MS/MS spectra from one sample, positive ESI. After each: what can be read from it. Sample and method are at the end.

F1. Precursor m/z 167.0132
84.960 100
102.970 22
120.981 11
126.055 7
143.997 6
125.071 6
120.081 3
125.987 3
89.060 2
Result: Likely calcium adduct ion: CaC5H7N2O2+. Estimated probability 0.65. Retention time: 135 s.

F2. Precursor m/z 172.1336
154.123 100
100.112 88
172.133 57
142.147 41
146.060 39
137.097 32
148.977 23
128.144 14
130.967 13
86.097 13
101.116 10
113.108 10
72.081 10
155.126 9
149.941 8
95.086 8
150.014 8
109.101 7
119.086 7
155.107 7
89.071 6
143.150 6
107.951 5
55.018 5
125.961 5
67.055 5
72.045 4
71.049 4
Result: Likely gabapentin, NCC1(CC(=O)O)CCCCC1 or a close isomer (C9H17NO2, [M+H]+). Estimated probability 0.87. Retention time: 148 s.
Peaks:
  55.018 C3H3O+
  67.055 C5H7+
  71.049 C4H7O+
  72.045 C3H6NO+
  72.081 C4H10N+
  86.097 C5H12N+ (C4H6O2 lost)
  95.086 C7H11+ (C2H7NO2 lost)
  100.112 C6H14N+ (C3H4O2 lost)
  109.101 C8H13+ (CH5NO2 lost)
  119.086 C9H11+ (2 H2O + NH3 lost)
  128.144 C8H18N+ (CO2 lost)
  137.097 C9H13O+ (H2O + NH3 lost)
  154.123 C9H16NO+ (H2O lost)
  155.107 C9H15O2+ (NH3 lost)
  172.133 C9H18NO2+ precursor
Ranked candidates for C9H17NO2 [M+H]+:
  gabapentin, NCC1(CC(=O)O)CCCCC1: 0.45
  something else: 0.55

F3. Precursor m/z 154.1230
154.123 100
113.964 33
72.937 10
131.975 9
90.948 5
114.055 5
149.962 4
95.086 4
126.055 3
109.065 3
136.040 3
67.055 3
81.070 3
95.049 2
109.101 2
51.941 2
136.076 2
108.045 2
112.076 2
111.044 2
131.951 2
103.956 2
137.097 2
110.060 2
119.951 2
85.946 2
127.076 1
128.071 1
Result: Tentative composition C9H16NO+. This scan alone may not settle the call. Retention time: 145 s.

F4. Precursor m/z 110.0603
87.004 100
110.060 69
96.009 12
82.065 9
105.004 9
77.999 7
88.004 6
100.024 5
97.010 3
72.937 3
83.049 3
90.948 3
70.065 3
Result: Ion formula C6H8NO+; adduct and structure open. This scan alone may not settle the call. Some main peaks are unassigned, so the spectrum may be mixed. Retention time: 133 s.

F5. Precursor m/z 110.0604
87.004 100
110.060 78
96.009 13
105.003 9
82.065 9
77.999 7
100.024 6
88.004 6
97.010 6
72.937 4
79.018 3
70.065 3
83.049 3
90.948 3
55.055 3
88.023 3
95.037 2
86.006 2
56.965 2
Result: Ion formula C6H8NO+; adduct and structure open. This scan alone may not settle the call. Some main peaks are unassigned, so the spectrum may be mixed. Retention time: 145 s.

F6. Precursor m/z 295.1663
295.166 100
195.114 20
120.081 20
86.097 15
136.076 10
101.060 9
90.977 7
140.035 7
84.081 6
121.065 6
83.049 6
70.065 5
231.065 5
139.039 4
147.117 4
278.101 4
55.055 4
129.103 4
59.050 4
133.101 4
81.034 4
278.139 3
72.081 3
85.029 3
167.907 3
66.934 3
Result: Likely H-Leu-Tyr-OH, CC(C)CC(N)C(=O)NC(Cc1ccc(O)cc1)C(=O)O or a close isomer (C15H22N2O4, [M+H]+). Class: Carboxylic acids and derivatives. This scan alone may not settle the call. Estimated probability 0.82. Retention time: 130 s.
Peaks:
  55.055 C4H7+
  59.050 C3H7O+
  70.065 C4H8N+
  72.081 C4H10N+
  81.034 C5H5O+
  83.049 C5H7O+
  84.081 C5H10N+
  85.029 C4H5O2+
  86.097 C5H12N+
  101.060 C5H9O2+
  120.081 C8H10N+
  121.065 C8H9O+
  129.103 C6H13N2O+
  133.101 C10H13+
  136.076 C8H10NO+
  139.039 C7H7O3+
  140.035 C6H6NO3+
  147.117 C11H15+
  195.114 C10H15N2O2+
  278.139 C15H20NO4+ (NH3 lost)
  295.166 C15H23N2O4+ precursor
Ranked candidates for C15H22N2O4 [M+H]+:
  H-Leu-Tyr-OH, CC(C)CC(N)C(=O)NC(Cc1ccc(O)cc1)C(=O)O: 0.37
  Ile-Tyr, CCC(C)C(N)C(=O)NC(Cc1ccc(O)cc1)C(=O)O: 0.06
  something else: 0.57

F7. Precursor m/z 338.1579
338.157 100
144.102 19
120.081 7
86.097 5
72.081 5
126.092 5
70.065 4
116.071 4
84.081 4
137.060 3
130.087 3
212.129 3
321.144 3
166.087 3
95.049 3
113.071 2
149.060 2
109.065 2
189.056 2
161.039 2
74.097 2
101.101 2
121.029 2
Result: C15H25NNaO6+; most likely C15H25NO6 as [M+Na]+. No structure assigned. Another ion of the same compound would help confirm this. Estimated probability 0.80. Retention time: 152 s.
Peaks:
  70.065 C4H8N+
  72.081 C4H10N+
  74.097 C4H12N+
  84.081 C5H10N+
  86.097 C5H12N+
  95.049 C6H7O+
  109.065 C7H9O+
  116.071 C5H10NO2+
  120.081 C8H10N+
  121.029 C7H5O2+
  126.092 C7H12NO+
  130.087 C6H12NO2+
  137.060 C8H9O2+
  144.102 C7H14NO2+
  149.060 C9H9O2+
  166.087 C9H12NO2+
  212.129 C11H18NO3+
  338.157 C15H25NNaO6+ precursor

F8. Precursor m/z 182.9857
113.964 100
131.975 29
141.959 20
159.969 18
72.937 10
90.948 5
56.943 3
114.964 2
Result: Reads as inorganic or metal-containing ion. Estimated probability 0.80. Retention time: 156 s.

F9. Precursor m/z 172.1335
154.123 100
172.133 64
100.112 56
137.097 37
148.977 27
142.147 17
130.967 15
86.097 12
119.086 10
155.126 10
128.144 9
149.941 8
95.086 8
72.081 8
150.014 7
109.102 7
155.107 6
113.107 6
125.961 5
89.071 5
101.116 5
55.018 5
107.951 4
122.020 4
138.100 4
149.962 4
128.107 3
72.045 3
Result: Likely gabapentin, NCC1(CC(=O)O)CCCCC1 or a close isomer (C9H17NO2, [M+H]+). Estimated probability 0.88. Retention time: 137 s.
Peaks:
  55.018 C3H3O+
  72.081 C4H10N+
  86.097 C5H12N+ (C4H6O2 lost)
  95.086 C7H11+ (C2H7NO2 lost)
  100.112 C6H14N+ (C3H4O2 lost)
  109.102 C8H13+ (CH5NO2 lost)
  119.086 C9H11+ (2 H2O + NH3 lost)
  128.144 C8H18N+ (CO2 lost)
  137.097 C9H13O+ (H2O + NH3 lost)
  154.123 C9H16NO+ (H2O lost)
  155.107 C9H15O2+ (NH3 lost)
  172.133 C9H18NO2+ precursor
Ranked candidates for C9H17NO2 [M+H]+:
  gabapentin, NCC1(CC(=O)O)CCCCC1: 0.45
  something else: 0.55

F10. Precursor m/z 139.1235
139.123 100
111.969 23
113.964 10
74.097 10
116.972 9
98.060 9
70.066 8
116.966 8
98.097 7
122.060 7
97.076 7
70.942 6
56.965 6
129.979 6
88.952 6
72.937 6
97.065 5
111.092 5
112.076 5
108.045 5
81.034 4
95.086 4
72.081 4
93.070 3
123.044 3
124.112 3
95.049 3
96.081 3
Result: Tentative composition C8H15N2+. The call may need more than this one scan. Retention time: 153 s.

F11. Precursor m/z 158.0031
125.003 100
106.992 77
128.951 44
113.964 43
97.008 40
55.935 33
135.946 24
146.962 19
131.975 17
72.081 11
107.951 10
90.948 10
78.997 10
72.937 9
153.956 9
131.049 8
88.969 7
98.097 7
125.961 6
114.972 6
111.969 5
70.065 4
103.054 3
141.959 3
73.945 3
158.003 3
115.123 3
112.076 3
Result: No confident formula. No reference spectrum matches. Retention time: 142 s.

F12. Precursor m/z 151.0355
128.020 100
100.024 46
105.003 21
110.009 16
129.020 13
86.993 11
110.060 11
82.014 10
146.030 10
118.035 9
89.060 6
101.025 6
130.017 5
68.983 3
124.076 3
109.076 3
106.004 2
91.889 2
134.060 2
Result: Likely magnesium adduct ion: MgC5H7N2O2+. Estimated probability 0.79. Retention time: 134 s.

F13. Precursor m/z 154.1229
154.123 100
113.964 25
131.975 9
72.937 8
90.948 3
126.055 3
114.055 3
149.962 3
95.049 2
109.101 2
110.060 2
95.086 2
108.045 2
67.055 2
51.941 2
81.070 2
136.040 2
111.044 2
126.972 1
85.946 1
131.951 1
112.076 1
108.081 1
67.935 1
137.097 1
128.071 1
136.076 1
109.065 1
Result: Tentative composition C9H16NO+. This scan alone may not settle the call. Retention time: 155 s.

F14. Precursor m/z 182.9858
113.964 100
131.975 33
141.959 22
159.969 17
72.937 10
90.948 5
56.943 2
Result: Reads as inorganic or metal-containing ion. Estimated probability 0.80. Retention time: 132 s.

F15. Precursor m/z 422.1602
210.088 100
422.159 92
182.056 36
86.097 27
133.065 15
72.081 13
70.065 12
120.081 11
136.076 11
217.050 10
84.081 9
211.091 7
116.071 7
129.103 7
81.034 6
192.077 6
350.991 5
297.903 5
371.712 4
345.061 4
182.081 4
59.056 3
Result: Fragments with one fitting formula: 136.076 C8H10NO+, 129.103 C6H13N2O+, 120.081 C8H10N+, 116.071 C5H10NO2+, 86.097 C5H12N+, 84.081 C5H10N+, 81.034 C5H5O+, 72.081 C4H10N+, 70.065 C4H8N+. Tentative formulas, best first: C16H28N3O8S+ 0.11. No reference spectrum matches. Retention time: 151 s.

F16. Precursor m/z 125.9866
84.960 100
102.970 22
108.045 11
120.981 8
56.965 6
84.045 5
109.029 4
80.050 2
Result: Likely calcium adduct ion: CaC3H4NO2+. Estimated probability 0.65. Retention time: 139 s.

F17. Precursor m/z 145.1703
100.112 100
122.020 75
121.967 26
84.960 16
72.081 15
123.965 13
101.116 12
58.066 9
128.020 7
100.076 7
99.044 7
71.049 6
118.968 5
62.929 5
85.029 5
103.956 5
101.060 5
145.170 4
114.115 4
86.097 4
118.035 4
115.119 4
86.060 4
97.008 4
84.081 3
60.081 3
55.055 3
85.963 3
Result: C8H21N2+; most likely C8H20N2 as [M+H]+. No structure assigned. Some main peaks are unassigned, so the spectrum may be mixed. Retention time: 129 s.

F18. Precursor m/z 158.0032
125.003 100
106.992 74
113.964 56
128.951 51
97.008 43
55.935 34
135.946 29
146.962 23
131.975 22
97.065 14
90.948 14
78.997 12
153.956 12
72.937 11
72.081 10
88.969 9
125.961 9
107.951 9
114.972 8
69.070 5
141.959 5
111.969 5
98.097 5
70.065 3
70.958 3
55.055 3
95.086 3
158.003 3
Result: Likely iron adduct ion: FeC5H10O2+. This scan alone may not settle the call. Estimated probability 0.94. Retention time: 130 s.

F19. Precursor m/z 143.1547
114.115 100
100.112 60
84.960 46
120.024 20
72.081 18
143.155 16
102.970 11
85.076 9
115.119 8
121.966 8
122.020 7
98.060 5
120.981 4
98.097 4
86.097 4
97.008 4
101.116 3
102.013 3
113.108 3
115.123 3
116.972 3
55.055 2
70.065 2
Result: C8H19N2+; most likely C8H18N2 as [M+H]+. No structure assigned. Estimated probability 0.74. Retention time: 156 s.
Peaks:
  72.081 C4H10N+ (C4H9N lost)
  85.076 C4H9N2+ (C4H10 lost)
  100.112 C6H14N+ (C2H5N lost)
  143.155 C8H19N2+ precursor

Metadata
Source: Homo sapiens
MS platform: Q Exactive
Preparation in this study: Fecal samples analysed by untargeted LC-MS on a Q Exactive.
Material: feces
Clinical group: inflammatory bowel disease
Study: IBD Stool Samples Metabolomics
Keywords: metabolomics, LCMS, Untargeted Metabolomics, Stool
